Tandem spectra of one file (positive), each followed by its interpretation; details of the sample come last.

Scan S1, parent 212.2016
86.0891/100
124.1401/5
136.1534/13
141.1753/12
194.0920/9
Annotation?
Best ion formula, uncertain: C13H26NO+. Much of the strong signal is not assigned to this ion. It comes off at 27.0 min.

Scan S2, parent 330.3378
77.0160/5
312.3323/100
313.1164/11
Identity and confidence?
Best ion formula, uncertain: C20H44NO2+. Much of the strong signal is not assigned to this ion. It comes off at 26.5 min.

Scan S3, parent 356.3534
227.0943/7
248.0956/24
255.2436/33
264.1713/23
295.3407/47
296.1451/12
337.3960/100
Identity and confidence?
Composition C22H46NO2+; not identified further. Much of the strong signal is not assigned to this ion. It comes off at 26.2 min.

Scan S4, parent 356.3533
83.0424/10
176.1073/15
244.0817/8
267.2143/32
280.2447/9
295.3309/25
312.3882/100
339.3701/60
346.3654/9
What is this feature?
Best ion formula, uncertain: C22H46NO2+. Much of the strong signal is not assigned to this ion. It comes off at 26.8 min.

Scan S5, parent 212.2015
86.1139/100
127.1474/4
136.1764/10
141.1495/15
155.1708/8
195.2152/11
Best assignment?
Composition C13H26NO+; not identified further. This scan alone may not settle the call. Much of the strong signal is not assigned to this ion. It comes off at 26.5 min.

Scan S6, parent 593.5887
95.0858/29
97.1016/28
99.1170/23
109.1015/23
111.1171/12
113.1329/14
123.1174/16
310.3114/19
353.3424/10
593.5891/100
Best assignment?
Candidate ion formulas, none certain: C39H77O3+ (score 0.81, explains 83%). If right, neutral C39H76O3, [M+H]+. Under C39H77O3+: fragments: 353.3424 C23H45O2+, 123.1174 C9H15+, 113.1329 C8H17+, 111.1171 C8H15+, 109.1015 C8H13+, 99.1170 C7H15+, 97.1016 C7H13+, 95.0858 C7H11+. It comes off at 26.0 min.

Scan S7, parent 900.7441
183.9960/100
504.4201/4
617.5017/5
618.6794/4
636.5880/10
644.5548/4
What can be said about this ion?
C52H103NO8P+; most likely C52H102NO8P as [M+H]+. No structure assigned. This scan alone may not settle the call. It comes off at 26.0 min.
Peaks:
- 504.4201 = C28H59NO4P+

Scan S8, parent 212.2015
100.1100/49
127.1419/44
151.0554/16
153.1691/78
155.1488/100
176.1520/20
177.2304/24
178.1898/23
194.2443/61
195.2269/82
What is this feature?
C13H26NO+; most likely C13H25NO as [M+H]+. No structure assigned. Much of the strong signal is not assigned to this ion. It comes off at 26.7 min.

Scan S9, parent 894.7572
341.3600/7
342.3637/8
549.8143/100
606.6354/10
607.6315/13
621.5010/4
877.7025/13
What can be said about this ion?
Best ion formula, uncertain: C57H100NO6+. Much of the strong signal is not assigned to this ion. It comes off at 27.0 min.

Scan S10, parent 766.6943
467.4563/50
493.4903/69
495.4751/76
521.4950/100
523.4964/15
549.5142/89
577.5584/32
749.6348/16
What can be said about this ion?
Best ion formula, uncertain: C47H92NO6+. It comes off at 26.7 min.
Peaks:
- 577.5584 = C38H73O3+
- 521.4950 = C34H65O3+

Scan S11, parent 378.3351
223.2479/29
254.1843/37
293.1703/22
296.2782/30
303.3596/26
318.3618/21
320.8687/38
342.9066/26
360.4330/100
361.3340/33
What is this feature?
Composition C22H45NNaO2+; not identified further. Another ion of the same compound would help confirm this. Much of the strong signal is not assigned to this ion. It comes off at 26.3 min.

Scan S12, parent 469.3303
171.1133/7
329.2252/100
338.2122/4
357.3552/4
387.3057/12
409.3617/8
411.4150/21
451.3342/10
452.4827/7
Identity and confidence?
Best ion formula, uncertain: C28H46NaO4+. This scan alone may not settle the call. It comes off at 27.1 min.

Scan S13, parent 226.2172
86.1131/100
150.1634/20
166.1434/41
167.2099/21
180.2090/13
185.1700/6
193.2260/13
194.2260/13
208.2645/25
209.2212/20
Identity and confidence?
Best ion formula, uncertain: C14H28NO+. This scan alone may not settle the call. Much of the strong signal is not assigned to this ion. It comes off at 26.3 min.

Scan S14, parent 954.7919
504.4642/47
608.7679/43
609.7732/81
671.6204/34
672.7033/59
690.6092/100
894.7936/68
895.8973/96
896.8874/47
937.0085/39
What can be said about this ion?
Best ion formula, uncertain: C56H109NO8P+. Another ion of the same compound would help confirm this. It comes off at 26.5 min.

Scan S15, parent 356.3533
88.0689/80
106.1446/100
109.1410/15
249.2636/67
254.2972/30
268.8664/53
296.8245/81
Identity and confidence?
Composition C22H46NO2+; not identified further. Much of the strong signal is not assigned to this ion. It comes off at 26.3 min.

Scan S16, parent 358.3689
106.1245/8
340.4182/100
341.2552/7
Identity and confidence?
Best ion formula, uncertain: C22H48NO2+. Much of the strong signal is not assigned to this ion. It comes off at 26.8 min.

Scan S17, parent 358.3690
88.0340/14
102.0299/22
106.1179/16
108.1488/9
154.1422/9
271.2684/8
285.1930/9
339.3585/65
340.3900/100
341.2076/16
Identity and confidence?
Best ion formula, uncertain: C22H48NO2+. This scan alone may not settle the call. Much of the strong signal is not assigned to this ion. It comes off at 26.0 min.

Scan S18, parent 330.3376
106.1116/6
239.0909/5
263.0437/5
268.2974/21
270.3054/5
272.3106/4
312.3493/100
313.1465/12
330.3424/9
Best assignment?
Best ion formula, uncertain: C20H44NO2+. Much of the strong signal is not assigned to this ion. It comes off at 26.4 min.

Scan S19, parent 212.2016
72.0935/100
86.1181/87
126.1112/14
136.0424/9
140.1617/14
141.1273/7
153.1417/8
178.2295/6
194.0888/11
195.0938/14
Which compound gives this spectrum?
Best ion formula, uncertain: C13H26NO+. Much of the strong signal is not assigned to this ion. It comes off at 26.2 min.

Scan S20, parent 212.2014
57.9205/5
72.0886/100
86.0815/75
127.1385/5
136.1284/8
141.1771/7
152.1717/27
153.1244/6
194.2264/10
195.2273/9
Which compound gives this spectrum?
Best ion formula, uncertain: C13H26NO+. Much of the strong signal is not assigned to this ion. It comes off at 26.0 min.

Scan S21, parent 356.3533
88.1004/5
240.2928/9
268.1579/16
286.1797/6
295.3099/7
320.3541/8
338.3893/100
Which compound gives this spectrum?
Composition C22H46NO2+; not identified further. Much of the strong signal is not assigned to this ion. It comes off at 27.1 min.

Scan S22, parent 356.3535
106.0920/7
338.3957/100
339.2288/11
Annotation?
Composition C22H46NO2+; not identified further. Much of the strong signal is not assigned to this ion. It comes off at 26.5 min.

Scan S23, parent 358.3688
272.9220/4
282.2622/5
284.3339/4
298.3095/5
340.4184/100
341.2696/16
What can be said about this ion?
Best ion formula, uncertain: C22H48NO2+. Much of the strong signal is not assigned to this ion. It comes off at 26.6 min.

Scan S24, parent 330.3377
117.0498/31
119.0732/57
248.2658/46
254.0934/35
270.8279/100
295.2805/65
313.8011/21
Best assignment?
Best ion formula, uncertain: C20H44NO2+. Much of the strong signal is not assigned to this ion. It comes off at 27.1 min.

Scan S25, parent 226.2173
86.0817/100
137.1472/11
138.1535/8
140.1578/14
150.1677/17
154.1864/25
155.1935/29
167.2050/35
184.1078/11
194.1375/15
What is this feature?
Composition C14H28NO+; not identified further. This scan alone may not settle the call. Much of the strong signal is not assigned to this ion. It comes off at 26.4 min.

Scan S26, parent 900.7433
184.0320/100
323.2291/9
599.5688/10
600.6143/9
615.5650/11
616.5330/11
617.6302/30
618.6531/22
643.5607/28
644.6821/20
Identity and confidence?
Composition C52H103NO8P+; not identified further. This scan alone may not settle the call. It comes off at 26.1 min.

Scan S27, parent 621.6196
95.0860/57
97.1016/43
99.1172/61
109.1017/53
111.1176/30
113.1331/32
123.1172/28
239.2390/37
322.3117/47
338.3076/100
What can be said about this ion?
Small ions: 123.1172 C9H15+, 113.1331 C8H17+, 111.1176 C8H15+, 109.1017 C8H13+, 99.1172 C7H15+, 97.1016 C7H13+, 95.0860 C7H11+. It comes off at 26.7 min.

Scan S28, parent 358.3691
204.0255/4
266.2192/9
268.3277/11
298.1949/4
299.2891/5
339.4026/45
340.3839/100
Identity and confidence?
Best ion formula, uncertain: C22H48NO2+. It comes off at 26.5 min.

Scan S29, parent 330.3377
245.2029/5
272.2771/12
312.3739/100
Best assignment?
Best ion formula, uncertain: C20H44NO2+. Much of the strong signal is not assigned to this ion. It comes off at 26.1 min.

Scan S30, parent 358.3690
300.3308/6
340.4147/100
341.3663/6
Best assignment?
Best ion formula, uncertain: C22H48NO2+. Much of the strong signal is not assigned to this ion. It comes off at 26.2 min.

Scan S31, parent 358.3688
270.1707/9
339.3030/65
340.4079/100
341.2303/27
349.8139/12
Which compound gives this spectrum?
Best ion formula, uncertain: C22H48NO2+. It comes off at 26.9 min.

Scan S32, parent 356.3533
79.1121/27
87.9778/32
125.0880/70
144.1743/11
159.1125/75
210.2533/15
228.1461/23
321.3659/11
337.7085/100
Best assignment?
Composition C22H46NO2+; not identified further. Much of the strong signal is not assigned to this ion. It comes off at 26.9 min.

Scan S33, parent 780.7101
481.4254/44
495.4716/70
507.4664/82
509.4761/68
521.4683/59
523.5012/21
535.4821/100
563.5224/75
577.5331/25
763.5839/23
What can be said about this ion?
Composition C48H94NO6+; not identified further. It comes off at 27.0 min.

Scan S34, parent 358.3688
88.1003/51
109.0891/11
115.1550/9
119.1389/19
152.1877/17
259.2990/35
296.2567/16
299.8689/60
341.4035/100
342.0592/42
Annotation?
Best ion formula, uncertain: C22H48NO2+. It comes off at 27.2 min.

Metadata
Sample origin: Homo sapiens
Mass spectrometer: LTQ Orbitrap Velos
Preparation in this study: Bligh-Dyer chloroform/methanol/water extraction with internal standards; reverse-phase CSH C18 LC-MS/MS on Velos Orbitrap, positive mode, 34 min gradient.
Material: cells
Strain: HEK293T
Treatment: viral protein orf7b plasmid
Time: 48 h
Dataset: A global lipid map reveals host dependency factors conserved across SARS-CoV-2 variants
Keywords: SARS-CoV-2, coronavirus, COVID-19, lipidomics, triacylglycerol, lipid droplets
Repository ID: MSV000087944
